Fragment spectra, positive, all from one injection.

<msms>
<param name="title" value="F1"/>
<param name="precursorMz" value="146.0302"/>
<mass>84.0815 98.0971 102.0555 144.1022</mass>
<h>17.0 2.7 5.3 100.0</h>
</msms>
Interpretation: No confident match or formula. Elutes at 14 s.

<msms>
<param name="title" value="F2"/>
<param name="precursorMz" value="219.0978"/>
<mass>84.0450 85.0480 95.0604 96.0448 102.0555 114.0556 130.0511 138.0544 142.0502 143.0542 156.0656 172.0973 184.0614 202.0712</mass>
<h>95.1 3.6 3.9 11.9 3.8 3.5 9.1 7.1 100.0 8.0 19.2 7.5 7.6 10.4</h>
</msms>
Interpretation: [M+H]+ of C8H14N2O5; best candidate, uncertain: 5-amino-2-(2-carboxyethylamino)-5-oxopentanoic acid, NC(=O)CCC(NCCC(=O)O)C(=O)O. Likely class: Carboxylic acids and derivatives. Elutes at 16 s.
Fragment ions: 84.0450: C4H6NO+ (loss of C4H9NO4) | 96.0448: C5H6NO+ (loss of C3H9NO4) | 130.0511: C5H8NO3+ (loss of C3H7NO2) | 138.0544: C7H8NO2+ (loss of CH7NO3) | 142.0502: C6H8NO3+ (loss of C2H7NO2) | 156.0656: C7H10NO3+ (loss of CH5NO2) | 184.0614: C8H10NO4+ (loss of H2O + NH3) | 202.0712: C8H12NO5+ (loss of NH3)
Possible structures for C8H14N2O5 [M+H]+ (probability): 5-amino-2-(2-carboxyethylamino)-5-oxopentanoic acid, NC(=O)CCC(NCCC(=O)O)C(=O)O: 0.64 | gamma-glutamyl-beta-alanine, NC(CCC(=O)NCCC(=O)O)C(=O)O: 0.03 | none of these: 0.33

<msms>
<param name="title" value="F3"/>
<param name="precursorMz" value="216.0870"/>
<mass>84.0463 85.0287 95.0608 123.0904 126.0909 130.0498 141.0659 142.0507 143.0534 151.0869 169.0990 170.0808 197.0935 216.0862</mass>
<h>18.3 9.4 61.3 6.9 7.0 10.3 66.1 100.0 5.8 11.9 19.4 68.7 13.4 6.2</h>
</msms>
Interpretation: Best ion formula, uncertain: C9H14NO5+. Likely class: Carboxylic acids and derivatives. Elutes at 19 s.
Fragment ions: 84.0463: C4H6NO+ (loss of C5H8O4) | 85.0287: C4H5O2+ (loss of C5H9NO3) | 126.0909: C7H12NO+ (loss of C2H2O4) | 130.0498: C5H8NO3+ (loss of C4H6O2) | 142.0507: C6H8NO3+ (loss of C3H6O2) | 170.0808: C8H12NO3+ (loss of CH2O2) | 216.0862: precursor

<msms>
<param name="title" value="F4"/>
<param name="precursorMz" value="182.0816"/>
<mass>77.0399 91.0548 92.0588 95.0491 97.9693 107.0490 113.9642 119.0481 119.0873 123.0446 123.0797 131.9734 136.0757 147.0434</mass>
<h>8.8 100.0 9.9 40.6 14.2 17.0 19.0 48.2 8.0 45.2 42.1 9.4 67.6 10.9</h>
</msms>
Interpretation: Likely Tyrosine, NC(Cc1ccc(O)cc1)C(=O)O (C9H11NO3, [M+H]+). Likely class: Carboxylic acids and derivatives. Elutes at 21 s.
Fragment ions: 77.0399: C6H5+ phenyl | 91.0548: C7H7+ benzyl/tropylium | 95.0491: C6H7O+ (loss of C3H5NO2) | 107.0490: C7H7O+ hydroxybenzyl | 136.0757: C8H10NO+ tyrosine immonium
Possible structures for C9H11NO3 [M+H]+ (probability): Tyrosine, NC(Cc1ccc(O)cc1)C(=O)O: 0.87 | none of these: 0.13

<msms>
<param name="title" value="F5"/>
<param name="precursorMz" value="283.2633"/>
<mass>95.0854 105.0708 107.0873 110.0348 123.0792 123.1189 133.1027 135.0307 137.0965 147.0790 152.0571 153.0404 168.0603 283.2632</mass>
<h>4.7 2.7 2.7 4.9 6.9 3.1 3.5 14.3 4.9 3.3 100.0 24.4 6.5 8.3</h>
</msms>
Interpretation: Best ion formula, uncertain: C18H35O2+. The call may need more than this one scan. Some main peaks are unassigned, so the spectrum may be mixed. Elutes at 23 s.

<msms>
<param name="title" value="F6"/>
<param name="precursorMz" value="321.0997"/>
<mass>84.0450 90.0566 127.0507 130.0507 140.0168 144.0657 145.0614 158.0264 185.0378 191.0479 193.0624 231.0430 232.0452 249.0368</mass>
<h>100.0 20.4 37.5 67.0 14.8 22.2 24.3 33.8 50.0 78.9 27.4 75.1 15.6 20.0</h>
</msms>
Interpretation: Fragments with one fitting formula: 130.0507 C5H8NO3+, 90.0566 C3H8NO2+, 84.0450 C4H6NO+. Elutes at 23 s.

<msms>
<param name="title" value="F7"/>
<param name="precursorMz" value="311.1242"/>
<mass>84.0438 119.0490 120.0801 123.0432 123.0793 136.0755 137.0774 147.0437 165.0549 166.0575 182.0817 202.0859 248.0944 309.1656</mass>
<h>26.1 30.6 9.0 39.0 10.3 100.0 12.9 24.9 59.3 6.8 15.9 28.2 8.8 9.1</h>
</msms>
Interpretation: Likely Glutamyltyrosine, NC(CCC(=O)NC(Cc1ccc(O)cc1)C(=O)O)C(=O)O (C14H18N2O6, [M+H]+). Likely class: Carboxylic acids and derivatives. Elutes at 33 s.
Fragment ions: 84.0438: C4H6NO+ | 119.0490: C8H7O+ (loss of C6H12N2O5) | 120.0801: C8H10N+ phenylalanine immonium | 136.0755: C8H10NO+ tyrosine immonium | 147.0437: C9H7O2+ (loss of C5H12N2O4) | 165.0549: C9H9O3+ (loss of C5H10N2O3) | 182.0817: C9H12NO3+ (loss of C5H7NO3) | 202.0859: C12H12NO2+ (loss of C2H7NO4) | 248.0944: C13H14NO4+ (loss of CH5NO2)
Possible structures for C14H18N2O6 [M+H]+ (probability): Glutamyltyrosine, NC(CCC(=O)NC(Cc1ccc(O)cc1)C(=O)O)C(=O)O: 0.85 | none of these: 0.15

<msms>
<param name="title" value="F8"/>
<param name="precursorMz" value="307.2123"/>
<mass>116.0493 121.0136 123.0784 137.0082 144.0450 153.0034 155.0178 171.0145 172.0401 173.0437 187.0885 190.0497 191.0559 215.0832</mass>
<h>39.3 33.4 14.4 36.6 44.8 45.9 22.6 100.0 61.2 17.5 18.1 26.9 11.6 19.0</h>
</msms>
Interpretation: Unassigned. Elutes at 39 s.

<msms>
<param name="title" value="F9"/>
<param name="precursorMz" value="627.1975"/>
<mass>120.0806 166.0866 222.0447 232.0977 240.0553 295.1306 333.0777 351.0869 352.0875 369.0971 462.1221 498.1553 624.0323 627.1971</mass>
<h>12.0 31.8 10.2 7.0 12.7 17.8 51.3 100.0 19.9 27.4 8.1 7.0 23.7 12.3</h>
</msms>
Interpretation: Ranked ion formulas (unconfirmed): C34H31N2O10+, score 0.10. Elutes at 96 s.

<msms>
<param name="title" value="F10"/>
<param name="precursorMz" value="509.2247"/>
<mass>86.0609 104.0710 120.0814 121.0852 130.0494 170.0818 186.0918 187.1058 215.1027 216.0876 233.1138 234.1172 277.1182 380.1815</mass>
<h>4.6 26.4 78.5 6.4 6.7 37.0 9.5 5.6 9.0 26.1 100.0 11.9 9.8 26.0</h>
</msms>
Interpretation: Ranked ion formulas (unconfirmed): C23H33N4O9+, score 0.28; C27H33N4O4S+, score 0.12. Mass differences fit C5H7NO3 to 380.1815. Fragments with one fitting formula: 120.0814 C8H10N+, 104.0710 C4H10NO2+. Elutes at 188 s.

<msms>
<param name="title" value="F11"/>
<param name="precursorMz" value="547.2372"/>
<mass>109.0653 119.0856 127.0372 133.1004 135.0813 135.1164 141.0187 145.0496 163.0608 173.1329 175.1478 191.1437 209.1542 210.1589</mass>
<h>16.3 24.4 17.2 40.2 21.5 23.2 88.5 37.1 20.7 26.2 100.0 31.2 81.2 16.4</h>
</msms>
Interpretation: Ranked ion formulas (unconfirmed): C23H40NaO13+, score 0.13. Elutes at 196 s.

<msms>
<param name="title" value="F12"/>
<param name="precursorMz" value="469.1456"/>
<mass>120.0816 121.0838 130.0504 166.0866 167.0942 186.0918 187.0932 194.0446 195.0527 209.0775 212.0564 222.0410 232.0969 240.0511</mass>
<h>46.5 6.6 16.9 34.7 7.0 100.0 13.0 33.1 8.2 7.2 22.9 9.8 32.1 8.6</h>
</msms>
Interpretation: Ranked ion formulas (unconfirmed): C20H25N2O11+, score 0.22. Fragments with one fitting formula: 120.0816 C8H10N+. Elutes at 206 s.

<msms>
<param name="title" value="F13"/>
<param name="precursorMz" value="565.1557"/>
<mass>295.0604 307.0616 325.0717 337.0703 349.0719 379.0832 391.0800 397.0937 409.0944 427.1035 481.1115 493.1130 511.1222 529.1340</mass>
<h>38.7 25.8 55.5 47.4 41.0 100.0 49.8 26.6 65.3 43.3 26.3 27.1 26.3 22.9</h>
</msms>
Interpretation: Composition C26H29O14+; not identified further. Likely class: Flavonoids. Elutes at 214 s.
Fragment ions: 295.0604: C17H11O5+ | 307.0616: C18H11O5+ | 325.0717: C18H13O6+ | 337.0703: C19H13O6+ | 397.0937: C21H17O8+ (loss of C5H12O6) | 427.1035: C22H19O9+ (loss of C4H10O5) | 493.1130: C26H21O10+ (loss of H8O4) | 511.1222: C26H23O11+ (loss of 3 H2O) | 529.1340: C26H25O12+ (loss of 2 H2O)

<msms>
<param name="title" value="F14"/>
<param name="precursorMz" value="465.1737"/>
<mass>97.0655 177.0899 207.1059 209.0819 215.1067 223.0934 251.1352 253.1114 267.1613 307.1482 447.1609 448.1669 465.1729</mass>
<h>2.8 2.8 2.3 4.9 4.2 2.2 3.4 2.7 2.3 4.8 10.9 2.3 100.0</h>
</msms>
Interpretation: Best ion formula, uncertain: C21H30NaO10+. A better scan would help confirm this. Elutes at 225 s.

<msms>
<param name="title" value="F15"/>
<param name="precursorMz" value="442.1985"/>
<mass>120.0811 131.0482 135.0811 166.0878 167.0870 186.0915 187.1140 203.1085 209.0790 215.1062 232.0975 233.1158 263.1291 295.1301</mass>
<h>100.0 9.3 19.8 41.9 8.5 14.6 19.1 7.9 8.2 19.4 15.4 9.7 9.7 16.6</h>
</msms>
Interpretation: Ranked ion formulas (unconfirmed): C23H28N3O6+, score 0.79. If right, neutral C23H27N3O6, [M+H]+. Under C23H28N3O6+: fragments: 295.1301 C14H19N2O5+, 263.1291 C15H19O4+, 233.1158 C9H17N2O5+, 232.0975 C13H14NO3+, 203.1085 C13H15O2+, 187.1140 C13H15O+, 186.0915 C12H12NO+, 167.0870 C13H11+, 166.0878 C9H12NO2+, 135.0811 C9H11O+, 120.0811 C8H10N+. Elutes at 228 s.

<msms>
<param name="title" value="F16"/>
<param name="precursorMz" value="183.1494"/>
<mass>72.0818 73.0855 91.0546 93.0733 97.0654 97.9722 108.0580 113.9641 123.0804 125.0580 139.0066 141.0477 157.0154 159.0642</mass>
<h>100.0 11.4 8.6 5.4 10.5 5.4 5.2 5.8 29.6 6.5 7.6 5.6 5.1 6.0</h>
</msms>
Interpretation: Best ion formula, uncertain: C10H19N2O+. The call may need more than this one scan. Elutes at 242 s.
Fragment ions: 72.0818: C4H10N+ (loss of C6H9NO) | 91.0546: C7H7+ (loss of C3H12N2O) | 97.0654: C6H9O+ (loss of C4H10N2)

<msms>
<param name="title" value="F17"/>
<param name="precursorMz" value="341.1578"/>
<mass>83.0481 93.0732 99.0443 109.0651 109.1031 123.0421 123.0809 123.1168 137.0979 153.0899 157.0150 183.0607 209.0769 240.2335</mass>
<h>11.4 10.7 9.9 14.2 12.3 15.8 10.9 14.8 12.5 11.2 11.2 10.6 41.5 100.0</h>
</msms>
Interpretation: Best ion formula, uncertain: C15H26NaO7+. The call may need more than this one scan. Elutes at 341 s.

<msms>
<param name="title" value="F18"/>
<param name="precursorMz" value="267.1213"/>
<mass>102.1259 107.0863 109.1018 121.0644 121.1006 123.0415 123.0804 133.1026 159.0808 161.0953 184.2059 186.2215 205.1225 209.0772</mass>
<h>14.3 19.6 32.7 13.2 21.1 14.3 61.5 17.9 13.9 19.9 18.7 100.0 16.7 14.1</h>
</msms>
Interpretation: Best ion formula, uncertain: C14H19O5+. The call may need more than this one scan. Elutes at 401 s.
Fragment ions: 107.0863: C8H11+ (loss of C6H8O5) | 109.1018: C8H13+ (loss of C6H6O5) | 133.1026: C10H13+ (loss of C4H6O5) | 159.0808: C11H11O+ (loss of C3H8O4) | 205.1225: C13H17O2+ (loss of CH2O3)

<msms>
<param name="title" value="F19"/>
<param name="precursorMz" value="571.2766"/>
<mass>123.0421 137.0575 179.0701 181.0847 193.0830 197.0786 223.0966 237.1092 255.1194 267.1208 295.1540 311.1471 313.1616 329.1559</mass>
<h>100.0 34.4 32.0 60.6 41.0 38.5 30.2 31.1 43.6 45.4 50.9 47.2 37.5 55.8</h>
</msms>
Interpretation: No annotation. Elutes at 537 s.

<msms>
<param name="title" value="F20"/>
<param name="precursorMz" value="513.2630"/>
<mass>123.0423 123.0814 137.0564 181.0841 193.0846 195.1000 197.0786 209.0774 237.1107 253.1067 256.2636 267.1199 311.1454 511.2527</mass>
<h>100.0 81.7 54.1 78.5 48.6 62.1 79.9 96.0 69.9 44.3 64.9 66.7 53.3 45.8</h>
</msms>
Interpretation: Unassigned. Elutes at 584 s.

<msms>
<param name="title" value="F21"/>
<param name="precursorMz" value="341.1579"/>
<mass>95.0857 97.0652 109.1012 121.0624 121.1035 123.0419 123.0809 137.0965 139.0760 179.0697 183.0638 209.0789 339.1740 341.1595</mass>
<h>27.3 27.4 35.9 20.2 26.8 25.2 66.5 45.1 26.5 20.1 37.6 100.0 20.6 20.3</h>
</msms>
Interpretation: Best ion formula, uncertain: C15H26NaO7+. The call may need more than this one scan. Elutes at 590 s.
Fragment ions: 95.0857: C7H11+ | 97.0652: C6H9O+ | 109.1012: C8H13+ | 139.0760: C8H11O2+ | 341.1595: precursor

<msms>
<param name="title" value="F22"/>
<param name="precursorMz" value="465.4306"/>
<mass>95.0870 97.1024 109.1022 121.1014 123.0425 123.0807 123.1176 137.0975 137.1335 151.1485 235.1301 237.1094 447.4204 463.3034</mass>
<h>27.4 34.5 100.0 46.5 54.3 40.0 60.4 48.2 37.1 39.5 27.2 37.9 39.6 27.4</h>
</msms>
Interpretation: Best ion formula, uncertain: C30H57O3+. Elutes at 590 s.

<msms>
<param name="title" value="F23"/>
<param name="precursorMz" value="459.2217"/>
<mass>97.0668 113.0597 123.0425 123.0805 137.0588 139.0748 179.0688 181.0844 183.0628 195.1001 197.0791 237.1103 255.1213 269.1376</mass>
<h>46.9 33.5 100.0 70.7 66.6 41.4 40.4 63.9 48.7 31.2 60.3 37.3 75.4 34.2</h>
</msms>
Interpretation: Ranked ion formulas (unconfirmed): C20H36NaO10+, score 0.15. Fragments with one fitting formula: 97.0668 C6H9O+. Elutes at 600 s.

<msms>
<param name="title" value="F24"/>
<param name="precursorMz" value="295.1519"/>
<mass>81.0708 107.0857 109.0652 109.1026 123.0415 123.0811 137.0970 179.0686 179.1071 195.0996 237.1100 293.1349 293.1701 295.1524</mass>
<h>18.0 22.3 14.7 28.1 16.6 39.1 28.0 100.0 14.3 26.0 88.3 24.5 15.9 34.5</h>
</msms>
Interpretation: Best ion formula, uncertain: C16H23O5+. The call may need more than this one scan. Elutes at 610 s.
Fragment ions: 81.0708: C6H9+ | 107.0857: C8H11+ (loss of C8H12O5) | 109.0652: C7H9O+ (loss of C9H14O4) | 109.1026: C8H13+ (loss of C8H10O5)

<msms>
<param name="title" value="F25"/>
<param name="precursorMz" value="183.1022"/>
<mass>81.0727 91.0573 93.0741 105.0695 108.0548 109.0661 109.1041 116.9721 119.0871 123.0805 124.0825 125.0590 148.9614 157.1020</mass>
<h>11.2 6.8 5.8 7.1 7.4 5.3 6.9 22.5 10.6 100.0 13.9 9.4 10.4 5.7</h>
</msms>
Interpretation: Best ion formula, uncertain: C10H15O3+. The call may need more than this one scan. Elutes at 617 s.
Fragment ions: 105.0695: C8H9+ (loss of C2H6O3) | 109.0661: C7H9O+ (loss of C3H6O2) | 119.0871: C9H11+ (loss of CH2O2 + H2O)

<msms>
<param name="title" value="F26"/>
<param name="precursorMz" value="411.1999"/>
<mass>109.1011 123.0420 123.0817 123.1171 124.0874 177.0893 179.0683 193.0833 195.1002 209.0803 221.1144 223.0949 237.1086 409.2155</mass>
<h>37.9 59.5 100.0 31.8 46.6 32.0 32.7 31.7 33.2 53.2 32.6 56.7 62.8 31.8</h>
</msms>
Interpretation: No confident match or formula. Elutes at 622 s.

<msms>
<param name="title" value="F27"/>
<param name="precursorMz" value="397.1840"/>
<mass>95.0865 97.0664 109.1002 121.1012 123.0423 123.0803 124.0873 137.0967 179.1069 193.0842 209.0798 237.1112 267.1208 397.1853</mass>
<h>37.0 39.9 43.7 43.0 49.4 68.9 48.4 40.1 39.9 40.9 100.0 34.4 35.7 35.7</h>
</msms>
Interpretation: Ranked ion formulas (unconfirmed): C18H30NaO8+, score 0.17. Fragments with one fitting formula: 97.0664 C6H9O+, 95.0865 C7H11+. Elutes at 626 s.

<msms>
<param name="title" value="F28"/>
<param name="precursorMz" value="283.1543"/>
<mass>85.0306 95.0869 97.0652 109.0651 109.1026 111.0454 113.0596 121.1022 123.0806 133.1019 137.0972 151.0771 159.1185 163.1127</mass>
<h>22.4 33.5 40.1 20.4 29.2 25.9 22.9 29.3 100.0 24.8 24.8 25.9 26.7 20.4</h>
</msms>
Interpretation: C15H23O5+; most likely C15H22O5 as [M+H]+. No structure assigned. Elutes at 631 s.
Fragment ions: 95.0869: C7H11+ (loss of C8H12O5) | 97.0652: C6H9O+ (loss of C9H14O4) | 109.0651: C7H9O+ (loss of C8H14O4) | 109.1026: C8H13+ (loss of C7H10O5) | 111.0454: C6H7O2+ (loss of C9H16O3) | 113.0596: C6H9O2+ (loss of C9H14O3) | 133.1019: C10H13+ (loss of C5H10O5) | 151.0771: C9H11O2+ (loss of C6H12O3) | 159.1185: C12H15+ (loss of C3H8O5) | 163.1127: C11H15O+ (loss of C4H8O4)
Possible structures for C15H22O5 [M+H]+ (probability): artemisinin, CC1CCC2C(C)C(=O)OC3OC4(C)CCC1C32OO4: 0.14 | CC1CCC23OOC(C)(O2)C2OC3(C1)C(C)C(=O)C2C: 0.06 | CC12CC3OC4CCC(=O)OC4CC3OC1CCCO2: 0.03 | none of these: 0.77

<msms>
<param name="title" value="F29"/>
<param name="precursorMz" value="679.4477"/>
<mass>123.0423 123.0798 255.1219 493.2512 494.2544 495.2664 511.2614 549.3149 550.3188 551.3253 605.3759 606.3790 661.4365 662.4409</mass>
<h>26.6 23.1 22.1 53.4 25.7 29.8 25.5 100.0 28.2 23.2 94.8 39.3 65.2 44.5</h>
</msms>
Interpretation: Mass differences fit H2O to 661.4365. Elutes at 633 s.

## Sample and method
Species: Vigna unguiculata
Instrument: maXis
Study design: Untargeted mass spectrometry of methanol extracts from legume (cowpea) food samples, part of a legume consumption study that also involved human urine. Samples are cowpea varieties and a few complex food samples, with blanks.
Sample metadata: extract: methanol; strain: ADUA; method: 2-fold diluted
Study: legume consumption untargeted MS data
